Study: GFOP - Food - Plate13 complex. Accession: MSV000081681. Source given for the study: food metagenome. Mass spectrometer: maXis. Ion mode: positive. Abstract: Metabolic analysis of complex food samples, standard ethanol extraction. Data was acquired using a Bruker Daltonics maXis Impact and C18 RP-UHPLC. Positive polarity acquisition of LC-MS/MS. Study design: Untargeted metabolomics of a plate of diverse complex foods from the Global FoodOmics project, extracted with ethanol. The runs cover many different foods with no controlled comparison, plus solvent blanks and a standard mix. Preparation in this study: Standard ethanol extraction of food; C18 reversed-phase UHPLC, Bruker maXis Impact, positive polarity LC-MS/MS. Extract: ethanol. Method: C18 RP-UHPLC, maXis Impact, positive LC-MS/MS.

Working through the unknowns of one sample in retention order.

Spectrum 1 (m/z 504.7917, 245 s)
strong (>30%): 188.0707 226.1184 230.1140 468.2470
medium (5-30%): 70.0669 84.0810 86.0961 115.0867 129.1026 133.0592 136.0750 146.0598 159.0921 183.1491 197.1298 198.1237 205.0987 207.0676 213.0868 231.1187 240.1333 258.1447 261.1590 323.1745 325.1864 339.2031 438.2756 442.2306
Small ions: 129.1026 C6H13N2O+, 115.0867 C5H11N2O+, 86.0961 C5H12N+, 84.0810 C5H10N+. Often a marker: 86.0961 (leucine or isoleucine immonium); isomers are possible.

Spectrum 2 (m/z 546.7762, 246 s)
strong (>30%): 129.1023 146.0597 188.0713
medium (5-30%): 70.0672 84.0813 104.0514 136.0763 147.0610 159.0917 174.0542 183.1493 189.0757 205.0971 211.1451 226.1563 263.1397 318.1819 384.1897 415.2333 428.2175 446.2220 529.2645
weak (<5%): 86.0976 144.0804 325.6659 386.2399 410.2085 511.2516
Small ions: 136.0763 C8H10NO+, 129.1023 C6H13N2O+, 84.0813 C5H10N+.

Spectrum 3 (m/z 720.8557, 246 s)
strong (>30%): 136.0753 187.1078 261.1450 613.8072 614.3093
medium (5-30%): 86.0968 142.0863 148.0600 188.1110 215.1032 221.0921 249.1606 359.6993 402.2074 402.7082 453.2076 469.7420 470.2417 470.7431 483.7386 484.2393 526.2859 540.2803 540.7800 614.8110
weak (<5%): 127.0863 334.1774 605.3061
Small ions: 142.0863 C7H12NO2+, 86.0968 C5H12N+. Often a marker: 86.0968 (leucine or isoleucine immonium); isomers are possible.

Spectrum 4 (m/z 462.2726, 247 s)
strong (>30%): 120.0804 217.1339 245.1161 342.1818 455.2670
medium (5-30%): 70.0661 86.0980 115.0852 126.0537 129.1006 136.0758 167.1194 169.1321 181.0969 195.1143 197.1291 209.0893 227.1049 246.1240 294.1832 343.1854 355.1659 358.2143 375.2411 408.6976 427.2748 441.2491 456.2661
Small ions: 136.0758 C8H10NO+, 120.0804 C8H10N+. Often a marker: 136.0758 (tyrosine immonium), 120.0804 (phenylalanine immonium); isomers are possible.

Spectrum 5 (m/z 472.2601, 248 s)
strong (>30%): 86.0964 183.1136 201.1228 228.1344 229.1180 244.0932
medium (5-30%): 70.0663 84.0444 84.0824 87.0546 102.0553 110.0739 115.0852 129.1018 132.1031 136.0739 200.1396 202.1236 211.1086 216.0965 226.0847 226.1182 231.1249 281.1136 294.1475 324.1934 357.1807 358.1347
Small ions: 102.0553 C4H8NO2+, 87.0546 C3H7N2O+, 86.0964 C5H12N+, 84.0444 C4H6NO+. Often a marker: 86.0964 (leucine or isoleucine immonium), 84.0444 (glutamate or glutamine fragment); isomers are possible.

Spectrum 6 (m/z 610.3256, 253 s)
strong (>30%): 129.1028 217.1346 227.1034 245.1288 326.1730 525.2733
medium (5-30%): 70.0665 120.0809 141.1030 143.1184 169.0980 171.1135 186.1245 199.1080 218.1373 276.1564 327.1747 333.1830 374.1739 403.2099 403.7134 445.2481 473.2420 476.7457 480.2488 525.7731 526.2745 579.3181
Small ions: 143.1184 C7H15N2O+, 129.1028 C6H13N2O+, 120.0809 C8H10N+. Often a marker: 120.0809 (phenylalanine immonium); isomers are possible.

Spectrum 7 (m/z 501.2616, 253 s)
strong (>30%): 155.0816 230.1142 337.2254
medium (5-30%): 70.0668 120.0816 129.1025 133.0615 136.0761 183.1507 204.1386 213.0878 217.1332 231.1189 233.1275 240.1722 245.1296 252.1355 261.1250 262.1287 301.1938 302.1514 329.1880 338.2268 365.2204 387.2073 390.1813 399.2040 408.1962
Small ions: 136.0761 C8H10NO+, 129.1025 C6H13N2O+. Often a marker: 136.0761 (tyrosine immonium); isomers are possible.

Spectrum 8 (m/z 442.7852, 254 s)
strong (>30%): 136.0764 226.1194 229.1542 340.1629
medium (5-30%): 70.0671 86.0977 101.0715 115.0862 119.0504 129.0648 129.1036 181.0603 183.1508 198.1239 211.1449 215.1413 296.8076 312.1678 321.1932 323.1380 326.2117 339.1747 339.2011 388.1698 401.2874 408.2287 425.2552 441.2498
Small ions: 129.0648 C5H9N2O2+, 115.0862 C5H11N2O+, 101.0715 C4H9N2O+.

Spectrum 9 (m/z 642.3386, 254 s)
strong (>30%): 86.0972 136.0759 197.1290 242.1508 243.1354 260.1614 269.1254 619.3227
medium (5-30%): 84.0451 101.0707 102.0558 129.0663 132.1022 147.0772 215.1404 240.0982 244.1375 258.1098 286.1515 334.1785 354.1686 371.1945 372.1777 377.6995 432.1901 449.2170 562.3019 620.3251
Small ions: 136.0759 C8H10NO+, 132.1022 C6H14NO2+, 101.0707 C4H9N2O+, 86.0972 C5H12N+, 84.0451 C4H6NO+. Often a marker: 136.0759 (tyrosine immonium), 86.0972 (leucine or isoleucine immonium), 84.0451 (glutamate or glutamine fragment); isomers are possible.

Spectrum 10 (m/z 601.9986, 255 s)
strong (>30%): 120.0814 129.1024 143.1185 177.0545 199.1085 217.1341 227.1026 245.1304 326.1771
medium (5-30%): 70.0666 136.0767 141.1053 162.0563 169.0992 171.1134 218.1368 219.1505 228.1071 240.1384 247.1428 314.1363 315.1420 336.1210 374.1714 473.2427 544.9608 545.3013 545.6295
Small ions: 143.1185 C7H15N2O+, 129.1024 C6H13N2O+, 120.0814 C8H10N+. Often a marker: 120.0814 (phenylalanine immonium); isomers are possible.

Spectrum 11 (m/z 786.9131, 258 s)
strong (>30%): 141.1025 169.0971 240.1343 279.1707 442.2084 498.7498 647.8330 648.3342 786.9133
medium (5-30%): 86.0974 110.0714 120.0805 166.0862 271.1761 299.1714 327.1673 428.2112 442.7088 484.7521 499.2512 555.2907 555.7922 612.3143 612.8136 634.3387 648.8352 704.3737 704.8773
Small ions: 141.1025 C7H13N2O+, 120.0805 C8H10N+. Often a marker: 120.0805 (phenylalanine immonium); isomers are possible.

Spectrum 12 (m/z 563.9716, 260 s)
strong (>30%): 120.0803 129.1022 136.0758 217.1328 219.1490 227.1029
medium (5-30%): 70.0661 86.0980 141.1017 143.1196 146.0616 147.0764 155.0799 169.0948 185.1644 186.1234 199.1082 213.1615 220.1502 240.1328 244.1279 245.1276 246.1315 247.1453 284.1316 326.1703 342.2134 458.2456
Small ions: 136.0758 C8H10NO+, 129.1022 C6H13N2O+, 120.0803 C8H10N+. Often a marker: 136.0758 (tyrosine immonium), 120.0803 (phenylalanine immonium); isomers are possible.

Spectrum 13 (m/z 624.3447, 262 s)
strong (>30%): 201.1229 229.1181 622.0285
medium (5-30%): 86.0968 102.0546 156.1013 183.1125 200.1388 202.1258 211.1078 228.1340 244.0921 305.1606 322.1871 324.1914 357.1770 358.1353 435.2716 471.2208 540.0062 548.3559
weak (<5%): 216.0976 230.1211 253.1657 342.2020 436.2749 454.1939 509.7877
Small ions: 102.0546 C4H8NO2+, 86.0968 C5H12N+.

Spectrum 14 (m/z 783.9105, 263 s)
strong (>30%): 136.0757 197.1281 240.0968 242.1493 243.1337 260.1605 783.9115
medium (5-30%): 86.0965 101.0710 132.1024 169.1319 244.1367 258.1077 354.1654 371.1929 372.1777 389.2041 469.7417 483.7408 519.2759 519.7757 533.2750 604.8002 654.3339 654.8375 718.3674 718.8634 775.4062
Small ions: 136.0757 C8H10NO+, 132.1024 C6H14NO2+, 101.0710 C4H9N2O+, 86.0965 C5H12N+. Often a marker: 136.0757 (tyrosine immonium), 86.0965 (leucine or isoleucine immonium); isomers are possible.

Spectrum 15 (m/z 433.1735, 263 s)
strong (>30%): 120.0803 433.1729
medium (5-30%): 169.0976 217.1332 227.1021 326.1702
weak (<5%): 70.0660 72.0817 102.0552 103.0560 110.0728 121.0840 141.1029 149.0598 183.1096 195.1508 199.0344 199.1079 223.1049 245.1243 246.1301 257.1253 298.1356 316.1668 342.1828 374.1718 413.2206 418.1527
[M+Na]+ of C23H26N2O5; best candidate, uncertain: COc1cc(C=CC(=O)NCCCCNC(=O)C=Cc2ccc(O)cc2)ccc1O. Another ion of the same compound would help confirm this. Estimated probability 0.69.
Fragment ions: 120.0803 = C8H10N+; 141.1029 = C7H13N2O+; 183.1096 = C7H16N2NaO2+; 217.1332 = C13H17N2O+; 223.1049 = C9H16N2NaO3+; 227.1021 = C10H15N2O4+; 245.1243 = C12H18N2NaO2+; 257.1253 = C13H18N2NaO2+; 316.1668 = C20H23NNaO+; 374.1718 = C22H25NNaO3+ loss of CHNO2; 433.1729 = C23H26N2NaO5+ (precursor)

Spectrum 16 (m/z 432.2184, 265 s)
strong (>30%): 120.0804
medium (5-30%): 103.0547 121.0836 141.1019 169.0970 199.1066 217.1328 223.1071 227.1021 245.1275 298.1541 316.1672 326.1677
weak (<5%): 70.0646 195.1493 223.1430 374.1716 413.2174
Small ions: 120.0804 C8H10N+, 103.0547 C8H7+. Often a marker: 120.0804 (phenylalanine immonium); isomers are possible.

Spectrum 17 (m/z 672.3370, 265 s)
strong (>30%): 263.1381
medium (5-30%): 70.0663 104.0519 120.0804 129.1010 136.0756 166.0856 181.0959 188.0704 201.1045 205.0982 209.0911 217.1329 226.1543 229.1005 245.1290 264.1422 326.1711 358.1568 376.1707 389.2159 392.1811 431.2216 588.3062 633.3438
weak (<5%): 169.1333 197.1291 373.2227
Small ions: 136.0756 C8H10NO+, 120.0804 C8H10N+.

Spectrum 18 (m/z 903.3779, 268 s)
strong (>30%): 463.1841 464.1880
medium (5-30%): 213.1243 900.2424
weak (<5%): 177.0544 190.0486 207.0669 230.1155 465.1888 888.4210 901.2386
[2M+Na]+ of C24H28N2O6, probably Diferuloyl putrescine, COc1cc(C=CC(=O)NCCCCNC(=O)C=Cc2ccc(O)c(OC)c2)ccc1O. Likely class: Cinnamic acids and derivatives. Another ion of the same compound would help confirm this. Estimated probability 0.89.
Fragment ions: 177.0544 = C10H9O3+ feruloyl acylium; 207.0669 = C12H7N4+; 213.1243 = C13H18NaO+

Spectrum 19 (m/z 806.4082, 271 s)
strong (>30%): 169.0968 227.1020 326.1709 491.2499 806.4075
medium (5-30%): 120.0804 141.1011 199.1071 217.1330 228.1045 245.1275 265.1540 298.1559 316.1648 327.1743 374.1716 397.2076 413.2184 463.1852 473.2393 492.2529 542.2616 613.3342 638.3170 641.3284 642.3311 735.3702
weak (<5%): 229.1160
Likely CC(N)C(=O)N1CCCC1C(=O)NC(Cc1ccccc1)C(=O)N1CCCC1C(=O)NC(CCC(=O)O)C(=O)NC(C(=O)NC(Cc1ccccc1)C(=O)O)C(C)C or a close isomer (C41H55N7O10, [M+H]+). Estimated probability 0.74.
Structure candidates for C41H55N7O10 [M+H]+, most likely first: CC(N)C(=O)N1CCCC1C(=O)NC(Cc1ccccc1)C(=O)N1CCCC1C(=O)NC(CCC(=O)O)C(=O)NC(C(=O)NC(Cc1ccccc1)C(=O)O)C(C)C 0.74; something else 0.26
Fragment ions: 120.0804 = C8H10N+; 141.1011 = C7H13N2O+; 169.0968 = C8H13N2O2+; 199.1071 = C9H15N2O3+; 217.1330 = C13H17N2O+; 227.1020 = C10H15N2O4+; 245.1275 = C14H17N2O2+; 265.1540 = C14H21N2O3+; 316.1648 = C17H22N3O3+; 463.1852 = C26H27N2O6+; 735.3702 = C38H51N6O9+ loss of C3H5NO; 806.4075 = C41H56N7O10+ (precursor)
